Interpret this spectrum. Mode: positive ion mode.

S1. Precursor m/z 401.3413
strong (>30%): 115.0365 383.3316 [C27H43O+ (loss of H2O)]
medium (5-30%): 92.0617 109.1016 [C8H13+] 121.1015 [C9H13+] 213.1650 227.1802 [C17H23+] 255.2119 363.4179 401.3361
Annotation: Composition C27H45O2+; not identified further. Likely class: Steroids and steroid derivatives. This scan alone may not settle the call. Estimated probability 0.98. RT 6.0 min.
Possible structures (probability): 0.28 5beta-cholestane-3alpha,7alpha,12alpha,26-tetrol, CC(CO)CCCC(C)C1CCC2C3C(O)CC4CC(O)CCC4(C)C3CC(O)C12C as [M+H-2H2O]+ | 0.07 27alpha-Hydroxy-8-dehydrocholesterol, CC(CO)CCCC(C)C1CCC2C3=C(CCC21C)C1(C)CCC(O)CC1=CC3 as [M+H]+ | 0.05 cholesta-5,7-dien-3beta,25-diol, CC(CCCC(C)(C)O)C1CCC2C3=CC=C4CC(O)CCC4(C)C3CCC21C as [M+H]+ | 0.05 cholesta-5,7-dien-3beta,24S-diol, CC(C)C(O)CCC(C)C1CCC2C3=CC=C4CC(O)CCC4(C)C3CCC21C as [M+H]+ | 0.04 CC(CO)CCCC(C)C1CC(O)C2=C3CCC4CC(O)CCC4(C)C3CCC21C as [M+H-H2O]+ | 0.51 none of these

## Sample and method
Organism or sample type: Rattus
Acquired on: Q Exactive
Preparation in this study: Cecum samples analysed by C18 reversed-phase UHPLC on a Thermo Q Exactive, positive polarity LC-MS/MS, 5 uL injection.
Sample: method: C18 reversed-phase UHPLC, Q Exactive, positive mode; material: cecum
Project: SEED - Rat Cecum
